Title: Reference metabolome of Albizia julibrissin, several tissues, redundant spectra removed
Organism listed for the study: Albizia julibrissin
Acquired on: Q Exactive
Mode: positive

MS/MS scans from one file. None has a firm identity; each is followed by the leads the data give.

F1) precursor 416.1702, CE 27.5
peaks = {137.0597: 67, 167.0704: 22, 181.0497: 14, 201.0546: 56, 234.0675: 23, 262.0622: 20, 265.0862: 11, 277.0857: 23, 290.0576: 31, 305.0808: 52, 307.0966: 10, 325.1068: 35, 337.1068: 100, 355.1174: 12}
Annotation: Tentative composition C22H26NO7+. Estimated probability 0.82.
Peak formulas, by exact mass: 137.0597 = C8H9O2+; 167.0704 = C9H11O3+; 181.0497 = C9H9O4+; 201.0546 = C12H9O3+; 234.0675 = C16H10O2+•; 265.0862 = C17H13O3+; 305.0808 = C19H13O4+; 307.0966 = C19H15O4+; 325.1068 = C19H17O5+ (loss of C3H9NO2); 337.1068 = C20H17O5+ (loss of C2H9NO2); 355.1174 = C20H19O6+ (loss of C2H7NO)

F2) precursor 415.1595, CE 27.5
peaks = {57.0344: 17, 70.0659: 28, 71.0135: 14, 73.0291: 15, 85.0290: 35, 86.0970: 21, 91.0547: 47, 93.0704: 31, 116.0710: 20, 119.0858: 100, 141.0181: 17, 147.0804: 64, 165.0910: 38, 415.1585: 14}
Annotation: Losses from the precursor: C12H20O10 to 91.0547. Small ions: 141.0181 C6H5O4+, 119.0858 C9H11+, 116.0710 C5H10NO2+, 93.0704 C7H9+, 91.0547 C7H7+, 86.0970 C5H12N+, 85.0290 C4H5O2+. Possible markers: 91.0547 (benzyl or tropylium), 86.0970 (leucine or isoleucine immonium).

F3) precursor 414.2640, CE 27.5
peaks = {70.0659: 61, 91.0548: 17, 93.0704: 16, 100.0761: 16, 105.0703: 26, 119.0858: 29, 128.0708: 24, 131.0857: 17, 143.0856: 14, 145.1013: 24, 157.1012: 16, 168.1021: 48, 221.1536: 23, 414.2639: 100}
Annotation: C25H36NO4+; most likely C25H35NO4 as [M+H]+. No structure assigned. Estimated probability 0.75.
Peak formulas, by exact mass: 70.0659 = C4H8N+; 91.0548 = C7H7+; 93.0704 = C7H9+; 100.0761 = C5H10NO+; 105.0703 = C8H9+; 119.0858 = C9H11+; 128.0708 = C6H10NO2+; 131.0857 = C10H11+; 143.0856 = C11H11+; 145.1013 = C11H13+; 157.1012 = C12H13+; 168.1021 = C9H14NO2+; 221.1536 = C14H21O2+; 414.2639 = precursor

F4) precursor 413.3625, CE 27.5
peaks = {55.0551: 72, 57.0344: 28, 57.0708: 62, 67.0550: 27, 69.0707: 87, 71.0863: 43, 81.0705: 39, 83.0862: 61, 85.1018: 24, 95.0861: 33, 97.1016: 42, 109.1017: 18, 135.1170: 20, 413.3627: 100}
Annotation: Ion formula C25H49O4+; adduct and structure open. Estimated probability 1.00.
Peak formulas, by exact mass: 55.0551 = C4H7+; 57.0344 = C3H5O+; 57.0708 = C4H9+; 67.0550 = C5H7+; 69.0707 = C5H9+; 71.0863 = C5H11+; 81.0705 = C6H9+; 83.0862 = C6H11+; 85.1018 = C6H13+; 95.0861 = C7H11+; 97.1016 = C7H13+; 109.1017 = C8H13+; 135.1170 = C10H15+; 413.3627 = precursor

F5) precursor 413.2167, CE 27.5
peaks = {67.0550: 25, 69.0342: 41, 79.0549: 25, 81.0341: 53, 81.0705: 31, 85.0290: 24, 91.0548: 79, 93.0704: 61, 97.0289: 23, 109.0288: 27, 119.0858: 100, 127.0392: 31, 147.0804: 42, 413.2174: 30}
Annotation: Tentative composition C21H33O8+. Estimated probability 0.83.
Peak formulas, by exact mass: 67.0550 = C5H7+; 69.0342 = C4H5O+; 79.0549 = C6H7+; 81.0341 = C5H5O+; 81.0705 = C6H9+; 85.0290 = C4H5O2+; 91.0548 = C7H7+; 93.0704 = C7H9+; 97.0289 = C5H5O2+; 109.0288 = C6H5O2+; 119.0858 = C9H11+; 127.0392 = C6H7O3+; 147.0804 = C10H11O+; 413.2174 = precursor

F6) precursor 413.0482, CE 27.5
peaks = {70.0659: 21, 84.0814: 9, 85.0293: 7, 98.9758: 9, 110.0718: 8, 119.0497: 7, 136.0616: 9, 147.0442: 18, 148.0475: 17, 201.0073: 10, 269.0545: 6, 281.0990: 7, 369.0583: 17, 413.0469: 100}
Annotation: Losses from the precursor: CO2 to 369.0583. Small ions: 136.0616 C5H6N5+, 110.0718 C5H8N3+. Possible markers: 136.0616 (protonated adenine), 110.0718 (histidine immonium).

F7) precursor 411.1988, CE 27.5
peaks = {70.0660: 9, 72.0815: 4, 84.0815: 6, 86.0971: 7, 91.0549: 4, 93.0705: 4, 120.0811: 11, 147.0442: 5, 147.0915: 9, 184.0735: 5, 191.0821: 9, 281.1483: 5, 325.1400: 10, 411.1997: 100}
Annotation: Small ions: 147.0915 C9H11N2+, 120.0811 C8H10N+. Possible markers: 120.0811 (phenylalanine immonium).

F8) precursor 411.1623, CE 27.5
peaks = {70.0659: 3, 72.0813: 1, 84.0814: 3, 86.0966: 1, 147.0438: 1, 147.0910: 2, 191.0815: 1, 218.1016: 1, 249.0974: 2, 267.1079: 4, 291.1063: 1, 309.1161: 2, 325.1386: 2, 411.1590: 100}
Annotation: Small ions: 86.0966 C5H12N+, 72.0813 C4H10N+. Possible markers: 86.0966 (leucine or isoleucine immonium).

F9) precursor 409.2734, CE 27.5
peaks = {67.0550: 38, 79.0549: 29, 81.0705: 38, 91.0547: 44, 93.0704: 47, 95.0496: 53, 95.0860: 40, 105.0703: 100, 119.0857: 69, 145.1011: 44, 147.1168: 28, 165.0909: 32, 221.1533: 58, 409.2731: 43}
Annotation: C27H37O3+; most likely C27H36O3 as [M+H]+. No structure assigned. Estimated probability 0.81.
Possible structures for C27H36O3 [M+H]+ (probability): 0.23 Apo-10'-violaxanthal, CC(C=CC=O)=CC=CC=C(C)C=CC=C(C)C=CC12OC1(C)CC(O)CC2(C)C; 0.05 CC(C=CC=O)=CC=CC=C(C)C=CC=C(C)C1C=C2C(C)(C)CC(O)CC2(C)O1 (in silico); 0.03 CC(=O)CCCC(C)(C)C(=O)C=CC(C)=CC=CC(C)=CC=CC=C(C)C=CC=O; 0.69 none of these
Peak formulas, by exact mass: 67.0550 = C5H7+; 79.0549 = C6H7+; 81.0705 = C6H9+; 91.0547 = C7H7+; 93.0704 = C7H9+; 95.0496 = C6H7O+; 95.0860 = C7H11+; 105.0703 = C8H9+; 119.0857 = C9H11+; 145.1011 = C11H13+; 147.1168 = C11H15+; 165.0909 = C10H13O2+; 221.1533 = C14H21O2+; 409.2731 = precursor

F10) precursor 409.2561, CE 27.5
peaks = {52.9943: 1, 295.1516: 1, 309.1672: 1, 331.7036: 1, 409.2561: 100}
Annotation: Tentative composition C21H38NaO6+. Estimated probability 0.81.
Peak formulas, by exact mass: 295.1516 = C14H24NaO5+; 309.1672 = C15H26NaO5+; 409.2561 = precursor

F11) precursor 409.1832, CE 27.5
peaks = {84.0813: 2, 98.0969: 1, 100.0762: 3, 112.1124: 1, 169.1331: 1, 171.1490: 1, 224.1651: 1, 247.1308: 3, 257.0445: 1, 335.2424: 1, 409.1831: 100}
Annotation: Losses from the precursor: C6H10O5 to 247.1308. Small ions: 171.1490 C9H19N2O+, 112.1124 C7H14N+, 100.0762 C5H10NO+, 98.0969 C6H12N+, 84.0813 C5H10N+. Possible markers: 84.0813 (lysine or pipecolate immonium). Ranked ion formulas (unconfirmed): C17H25N6O6+ (score 0.26, explains 94%).

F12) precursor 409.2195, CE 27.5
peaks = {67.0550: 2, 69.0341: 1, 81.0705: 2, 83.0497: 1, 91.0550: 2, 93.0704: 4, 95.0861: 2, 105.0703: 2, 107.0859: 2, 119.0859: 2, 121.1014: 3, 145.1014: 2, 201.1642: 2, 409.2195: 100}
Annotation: Small ions: 145.1014 C11H13+, 121.1014 C9H13+, 119.0859 C9H11+, 107.0859 C8H11+, 105.0703 C8H9+, 95.0861 C7H11+, 93.0704 C7H9+, 83.0497 C5H7O+.

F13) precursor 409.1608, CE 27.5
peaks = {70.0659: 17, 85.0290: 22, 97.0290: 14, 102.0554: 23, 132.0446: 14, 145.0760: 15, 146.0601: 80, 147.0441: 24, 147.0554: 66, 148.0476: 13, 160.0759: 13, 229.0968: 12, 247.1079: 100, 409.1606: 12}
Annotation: Losses from the precursor: C6H10O5 to 247.1079, C6H12O6 to 229.0968. Small ions: 145.0760 C9H9N2+, 102.0554 C4H8NO2+, 97.0290 C5H5O2+. Ranked ion formulas (unconfirmed): C19H25N2O8+ (score 0.34, explains 75%).

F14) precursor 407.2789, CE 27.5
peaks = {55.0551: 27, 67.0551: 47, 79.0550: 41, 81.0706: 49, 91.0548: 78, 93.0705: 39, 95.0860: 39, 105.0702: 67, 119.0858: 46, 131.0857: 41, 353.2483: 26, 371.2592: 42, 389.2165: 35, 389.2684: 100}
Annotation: Losses from the precursor: H2O to 389.2684, 2 H2O to 371.2592, 3 H2O to 353.2483. Small ions: 131.0857 C10H11+, 119.0858 C9H11+, 105.0702 C8H9+, 95.0860 C7H11+, 91.0548 C7H7+. Possible markers: 91.0548 (benzyl or tropylium).

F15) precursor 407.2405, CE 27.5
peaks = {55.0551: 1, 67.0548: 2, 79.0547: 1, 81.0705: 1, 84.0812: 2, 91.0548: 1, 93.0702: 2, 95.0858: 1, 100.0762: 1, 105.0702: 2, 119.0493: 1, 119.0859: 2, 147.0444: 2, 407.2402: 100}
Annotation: Small ions: 119.0859 C9H11+, 105.0702 C8H9+, 100.0762 C5H10NO+, 95.0858 C7H11+, 93.0702 C7H9+, 91.0548 C7H7+, 84.0812 C5H10N+, 79.0547 C6H7+. Possible markers: 91.0548 (benzyl or tropylium), 84.0812 (lysine or pipecolate immonium).

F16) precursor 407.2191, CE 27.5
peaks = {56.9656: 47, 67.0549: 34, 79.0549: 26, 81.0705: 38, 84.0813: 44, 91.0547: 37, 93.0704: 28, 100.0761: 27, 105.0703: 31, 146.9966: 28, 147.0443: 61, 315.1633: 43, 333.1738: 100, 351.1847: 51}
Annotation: Small ions: 105.0703 C8H9+, 100.0761 C5H10NO+, 93.0704 C7H9+, 91.0547 C7H7+, 84.0813 C5H10N+. Possible markers: 91.0547 (benzyl or tropylium), 84.0813 (lysine or pipecolate immonium).

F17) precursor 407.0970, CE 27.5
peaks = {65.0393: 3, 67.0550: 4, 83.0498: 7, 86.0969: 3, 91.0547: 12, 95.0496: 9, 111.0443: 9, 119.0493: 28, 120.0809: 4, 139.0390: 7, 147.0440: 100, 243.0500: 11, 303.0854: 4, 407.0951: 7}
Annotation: Tentative composition C19H19O10+. Estimated probability 0.73.
Peak formulas, by exact mass: 67.0550 = C5H7+; 83.0498 = C5H7O+; 91.0547 = C7H7+; 95.0496 = C6H7O+; 111.0443 = C6H7O2+; 119.0493 = C8H7O+; 139.0390 = C7H7O3+; 147.0440 = C9H7O2+; 243.0500 = C10H11O7+; 407.0951 = precursor

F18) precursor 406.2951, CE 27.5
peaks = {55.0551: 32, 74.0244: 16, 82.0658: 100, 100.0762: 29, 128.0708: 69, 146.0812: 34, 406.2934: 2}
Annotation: C24H40NO4+; most likely C24H39NO4 as [M+H]+. No structure assigned. Class: Carboxylic acids and derivatives. Estimated probability 0.85.
Peak formulas, by exact mass: 55.0551 = C4H7+; 74.0244 = C2H4NO2+; 82.0658 = C5H8N+; 100.0762 = C5H10NO+; 128.0708 = C6H10NO2+; 146.0812 = C6H12NO3+; 406.2934 = precursor

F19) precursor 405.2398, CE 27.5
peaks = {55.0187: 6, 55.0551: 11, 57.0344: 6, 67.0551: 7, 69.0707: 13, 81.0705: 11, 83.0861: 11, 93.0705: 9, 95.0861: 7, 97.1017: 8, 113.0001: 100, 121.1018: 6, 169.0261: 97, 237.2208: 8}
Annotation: Small ions: 121.1018 C9H13+, 97.1017 C7H13+, 95.0861 C7H11+. Ranked ion formulas (unconfirmed): C20H38O6P+ (score 0.41, explains 58%).

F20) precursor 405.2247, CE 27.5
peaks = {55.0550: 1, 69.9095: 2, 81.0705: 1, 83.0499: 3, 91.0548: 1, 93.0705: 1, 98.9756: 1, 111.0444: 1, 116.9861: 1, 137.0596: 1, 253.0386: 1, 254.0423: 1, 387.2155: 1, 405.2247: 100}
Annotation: Tentative composition C21H34NaO6+. Estimated probability 0.70.
Peak formulas, by exact mass: 55.0550 = C4H7+; 81.0705 = C6H9+; 83.0499 = C5H7O+; 91.0548 = C7H7+; 93.0705 = C7H9+; 111.0444 = C6H7O2+; 137.0596 = C8H9O2+; 387.2155 = C21H32NaO5+ (loss of H2O); 405.2247 = precursor

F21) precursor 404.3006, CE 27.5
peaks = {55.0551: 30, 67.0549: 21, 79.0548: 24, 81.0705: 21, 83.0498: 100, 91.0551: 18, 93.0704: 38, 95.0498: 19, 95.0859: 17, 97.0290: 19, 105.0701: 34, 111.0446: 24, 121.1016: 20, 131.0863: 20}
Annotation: Tentative composition C21H42NO6+. Estimated probability 0.84.
Possible structures for C21H38O6 [M+NH4]+ (probability): 0.33 3-methoxy Prostaglandin F1-alpha, CCCCCC(O)C=CC1C(O)CC(O)C1CCCCC(CC(=O)O)OC; 0.67 none of these
Peak formulas, by exact mass: 55.0551 = C4H7+; 67.0549 = C5H7+; 79.0548 = C6H7+; 81.0705 = C6H9+; 83.0498 = C5H7O+; 91.0551 = C7H7+; 93.0704 = C7H9+; 95.0498 = C6H7O+; 95.0859 = C7H11+; 97.0290 = C5H5O2+; 105.0701 = C8H9+; 111.0446 = C6H7O2+; 121.1016 = C9H13+; 131.0863 = C10H11+

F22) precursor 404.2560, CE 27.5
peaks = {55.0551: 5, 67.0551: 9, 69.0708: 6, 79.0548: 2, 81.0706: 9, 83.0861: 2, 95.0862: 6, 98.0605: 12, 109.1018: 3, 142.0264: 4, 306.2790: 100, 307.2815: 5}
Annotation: Tentatively the lipid FA 18:2 amide of ethanolamine phosphate (C20H38NO5P, [M+H]+). Estimated probability 0.57.
Peak formulas, by exact mass: 55.0551 = C4H7+; 67.0551 = C5H7+; 69.0708 = C5H9+; 81.0706 = C6H9+; 95.0862 = C7H11+; 98.0605 = C5H8NO+; 306.2790 = C20H36NO+ (loss of H3PO4)

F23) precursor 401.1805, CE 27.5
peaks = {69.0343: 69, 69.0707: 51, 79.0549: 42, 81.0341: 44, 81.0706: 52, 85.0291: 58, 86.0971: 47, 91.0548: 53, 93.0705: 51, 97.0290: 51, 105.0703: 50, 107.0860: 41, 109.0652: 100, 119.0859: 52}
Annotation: Small ions: 119.0859 C9H11+, 109.0652 C7H9O+, 107.0860 C8H11+, 105.0703 C8H9+, 97.0290 C5H5O2+.

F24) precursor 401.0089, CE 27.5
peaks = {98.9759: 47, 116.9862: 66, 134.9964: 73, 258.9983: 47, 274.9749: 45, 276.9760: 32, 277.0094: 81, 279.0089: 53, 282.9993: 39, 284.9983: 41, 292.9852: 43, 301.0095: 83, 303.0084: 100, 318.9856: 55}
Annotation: Likely calcium adduct ion: CaC13H15NO9S+. Estimated probability 0.72.

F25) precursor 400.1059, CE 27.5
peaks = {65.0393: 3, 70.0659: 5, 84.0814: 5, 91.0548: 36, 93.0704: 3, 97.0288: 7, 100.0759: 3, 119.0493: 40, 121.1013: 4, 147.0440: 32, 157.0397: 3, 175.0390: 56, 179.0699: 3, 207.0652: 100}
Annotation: Tentative composition C17H22NO8S+. Estimated probability 0.65.
Peak formulas, by exact mass: 70.0659 = C4H8N+; 84.0814 = C5H10N+; 91.0548 = C7H7+; 97.0288 = C5H5O2+; 119.0493 = C8H7O+; 147.0440 = C9H7O2+; 175.0390 = C10H7O3+; 207.0652 = C11H11O4+

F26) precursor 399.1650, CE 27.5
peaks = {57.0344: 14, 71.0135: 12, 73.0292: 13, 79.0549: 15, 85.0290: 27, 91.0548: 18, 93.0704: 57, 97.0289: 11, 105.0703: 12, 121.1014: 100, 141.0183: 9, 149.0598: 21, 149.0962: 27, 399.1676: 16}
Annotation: Tentative composition C19H27O9+. Estimated probability 0.76.
Peak formulas, by exact mass: 57.0344 = C3H5O+; 71.0135 = C3H3O2+; 73.0292 = C3H5O2+; 79.0549 = C6H7+; 85.0290 = C4H5O2+; 91.0548 = C7H7+; 93.0704 = C7H9+; 97.0289 = C5H5O2+; 105.0703 = C8H9+; 121.1014 = C9H13+; 141.0183 = C6H5O4+; 149.0598 = C9H9O2+; 149.0962 = C10H13O+; 399.1676 = precursor

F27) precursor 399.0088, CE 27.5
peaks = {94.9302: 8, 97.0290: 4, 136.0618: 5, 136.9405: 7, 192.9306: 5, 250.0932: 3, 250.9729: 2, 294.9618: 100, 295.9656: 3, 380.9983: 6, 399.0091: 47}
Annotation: Likely inorganic or metal-containing ion. Estimated probability 0.65.

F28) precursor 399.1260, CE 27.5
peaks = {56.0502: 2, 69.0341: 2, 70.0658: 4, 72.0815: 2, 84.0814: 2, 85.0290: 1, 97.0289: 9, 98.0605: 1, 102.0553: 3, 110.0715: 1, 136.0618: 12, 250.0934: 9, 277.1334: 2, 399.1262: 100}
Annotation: Small ions: 136.0618 C5H6N5+, 110.0715 C5H8N3+, 102.0553 C4H8NO2+, 98.0605 C5H8NO+, 97.0289 C5H5O2+, 84.0814 C5H10N+. Possible markers: 136.0618 (protonated adenine), 84.0814 (lysine or pipecolate immonium). Ranked ion formulas (unconfirmed): C14H19N6O8+ (score 0.43, explains 69%).

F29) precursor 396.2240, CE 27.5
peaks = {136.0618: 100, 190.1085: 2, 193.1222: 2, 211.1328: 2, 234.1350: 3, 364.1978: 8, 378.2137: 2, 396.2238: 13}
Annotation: Ranked ion formulas (unconfirmed): C18H30N5O5+ (score 0.87, explains 84%). If right, neutral C18H29N5O5, [M+H]+. If C18H30N5O5+: peaks explained: 364.1978 C17H26N5O4+, 136.0618 C5H6N5+.
